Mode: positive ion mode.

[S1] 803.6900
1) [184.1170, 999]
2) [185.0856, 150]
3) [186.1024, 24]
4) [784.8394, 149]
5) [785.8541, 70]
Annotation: Ion formula probably C46H94N2O6P+. The selected precursor is its M+2 isotope peak. RT = 23.9 min

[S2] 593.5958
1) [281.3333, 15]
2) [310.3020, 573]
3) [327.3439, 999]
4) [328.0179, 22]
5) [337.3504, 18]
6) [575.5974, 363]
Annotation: Ion formula probably C38H77N2O2+. A better scan would help confirm this. Much of the strong signal is not assigned to this ion. RT = 24.0 min

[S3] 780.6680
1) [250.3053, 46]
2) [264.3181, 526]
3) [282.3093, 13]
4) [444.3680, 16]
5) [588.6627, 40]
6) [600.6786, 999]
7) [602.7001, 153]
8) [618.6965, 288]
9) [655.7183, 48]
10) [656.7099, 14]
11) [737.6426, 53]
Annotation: Composition C47H90NO7+; not identified further. A better scan would help confirm this. RT = 24.0 min

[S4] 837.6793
1) [146.9816, 110] C2H5NaO4P+
2) [614.6226, 22]
3) [632.6339, 26]
4) [654.6149, 999]
5) [655.6199, 72]
6) [778.6065, 472] C44H86NNaO6P+ (C3H9N lost)
7) [779.6131, 34]
8) [837.6794, 51] precursor
Annotation: Probably SM 42:1;O2, C47H95N2O6P, as [M+Na]+. (p = 0.83). RT = 24.1 min

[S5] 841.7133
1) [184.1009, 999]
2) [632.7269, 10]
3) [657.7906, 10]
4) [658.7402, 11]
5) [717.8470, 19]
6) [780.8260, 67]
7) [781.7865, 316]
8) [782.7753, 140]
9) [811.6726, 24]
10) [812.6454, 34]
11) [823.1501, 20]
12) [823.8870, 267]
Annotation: Probably SM 44:2;O2, C49H97N2O6P, as [M+H]+. A better scan would help confirm this. (p = 0.76). RT = 24.2 min

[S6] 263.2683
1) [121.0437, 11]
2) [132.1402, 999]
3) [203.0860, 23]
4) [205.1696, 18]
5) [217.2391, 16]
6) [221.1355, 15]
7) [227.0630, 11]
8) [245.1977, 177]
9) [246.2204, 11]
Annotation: Ion formula probably C14H35N2O2+. A better scan would help confirm this. Much of the strong signal is not assigned to this ion. RT = 24.2 min

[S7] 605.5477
1) [93.0695, 35] C7H9+
2) [95.0851, 317] C7H11+
3) [97.1007, 195] C7H13+
4) [99.0799, 13]
5) [107.0851, 37] C8H11+
6) [109.1008, 229] C8H13+
7) [111.1164, 99] C8H15+
8) [121.1009, 135] C9H13+
9) [123.1165, 120] C9H15+
10) [125.0956, 12]
11) [125.1321, 15]
12) [135.1166, 137] C10H15+
13) [137.1323, 69] C10H17+
14) [139.1114, 17] C9H15O+
15) [149.1322, 74] C11H17+
16) [151.1479, 42] C11H19+
17) [153.1272, 17]
18) [163.1479, 31] C12H19+
19) [165.1633, 31] C12H21+
20) [177.1633, 12]
21) [236.2364, 24]
22) [247.2416, 77] C18H31+
23) [249.2571, 20] C18H33+
24) [250.2529, 14]
25) [252.2681, 48]
26) [253.2715, 20]
27) [264.2679, 417]
28) [265.2677, 207]
29) [267.2675, 71] C18H35O+
30) [282.2784, 85]
31) [283.2818, 39]
32) [341.3056, 16]
33) [364.3565, 20]
34) [586.5909, 55]
35) [587.5934, 39]
36) [605.5488, 999] precursor
Annotation: Ion formula probably C39H73O4+. Class: Glycerolipids. A better scan would help confirm this. (p = 0.86). RT = 24.4 min

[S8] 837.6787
1) [146.9816, 108] C2H5NaO4P+
2) [614.6219, 24]
3) [632.6337, 22]
4) [654.6148, 999]
5) [778.6063, 434] C44H86NNaO6P+ (C3H9N lost)
6) [837.6835, 103] precursor
Annotation: Probably SM 42:1;O2, C47H95N2O6P, as [M+Na]+. (p = 0.83). RT = 24.4 min

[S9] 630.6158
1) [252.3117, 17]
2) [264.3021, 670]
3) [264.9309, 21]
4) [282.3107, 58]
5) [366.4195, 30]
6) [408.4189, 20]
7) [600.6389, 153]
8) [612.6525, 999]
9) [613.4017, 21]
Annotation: Composition C42H80NO2+; not identified further. A better scan would help confirm this. Much of the strong signal is not assigned to this ion. RT = 24.5 min

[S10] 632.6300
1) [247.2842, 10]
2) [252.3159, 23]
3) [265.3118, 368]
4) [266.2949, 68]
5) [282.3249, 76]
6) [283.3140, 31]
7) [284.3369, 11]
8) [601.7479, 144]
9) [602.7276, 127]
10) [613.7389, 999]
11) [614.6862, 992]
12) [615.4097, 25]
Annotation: Likely inorganic or metal-containing ion. (p = 0.80). RT = 24.5 min

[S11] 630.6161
1) [95.0852, 11]
2) [121.1011, 10]
3) [250.2529, 135] C17H32N+
4) [251.2563, 14]
5) [252.2686, 37]
6) [262.2525, 999] C18H32N+
7) [263.2560, 115]
8) [264.2679, 272] C18H34N+
9) [265.2713, 29]
10) [280.2630, 222] C18H34NO+
11) [281.2664, 24]
12) [282.2786, 60] C18H36NO+
13) [368.3883, 27]
14) [612.6077, 26]
15) [630.6185, 15] precursor
Annotation: A weak lead: Cer 42:2;O2, C42H81NO3, [M+H-H2O]+. (p = 0.65). RT = 24.6 min

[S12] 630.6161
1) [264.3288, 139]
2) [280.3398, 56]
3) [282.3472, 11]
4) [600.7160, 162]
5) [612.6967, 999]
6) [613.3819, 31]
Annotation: Composition C42H80NO2+; not identified further. A better scan would help confirm this. Much of the strong signal is not assigned to this ion. RT = 24.6 min

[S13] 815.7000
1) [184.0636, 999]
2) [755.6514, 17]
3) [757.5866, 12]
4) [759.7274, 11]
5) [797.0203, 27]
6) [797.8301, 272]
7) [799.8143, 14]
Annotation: Ion formula probably C47H96N2O6P+. A better scan would help confirm this. (p = 0.65). RT = 24.7 min

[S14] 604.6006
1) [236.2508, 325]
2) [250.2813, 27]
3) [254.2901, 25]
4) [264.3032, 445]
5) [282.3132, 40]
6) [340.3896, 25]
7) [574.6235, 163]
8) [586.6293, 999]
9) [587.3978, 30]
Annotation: Composition C40H78NO2+; not identified further. A better scan would help confirm this. Much of the strong signal is not assigned to this ion. RT = 24.7 min

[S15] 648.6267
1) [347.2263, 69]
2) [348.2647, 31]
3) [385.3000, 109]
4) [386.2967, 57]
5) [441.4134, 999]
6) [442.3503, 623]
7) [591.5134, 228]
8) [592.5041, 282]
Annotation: Composition C42H82NO3+; not identified further. A better scan would help confirm this. RT = 24.7 min

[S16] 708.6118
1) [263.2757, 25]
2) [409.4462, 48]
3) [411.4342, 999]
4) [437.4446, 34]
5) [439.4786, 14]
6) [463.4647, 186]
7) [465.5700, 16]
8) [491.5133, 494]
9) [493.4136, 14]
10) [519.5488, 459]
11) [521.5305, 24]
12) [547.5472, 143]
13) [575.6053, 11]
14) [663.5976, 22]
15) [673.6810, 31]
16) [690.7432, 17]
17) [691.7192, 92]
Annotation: Composition C43H82NO6+; not identified further. A better scan would help confirm this. Much of the strong signal is not assigned to this ion. RT = 24.7 min

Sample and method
Instrument: LTQ Velos ETD
Method: LC-MS/MS lipidomics, positive mode
Run type: pooled QC
Data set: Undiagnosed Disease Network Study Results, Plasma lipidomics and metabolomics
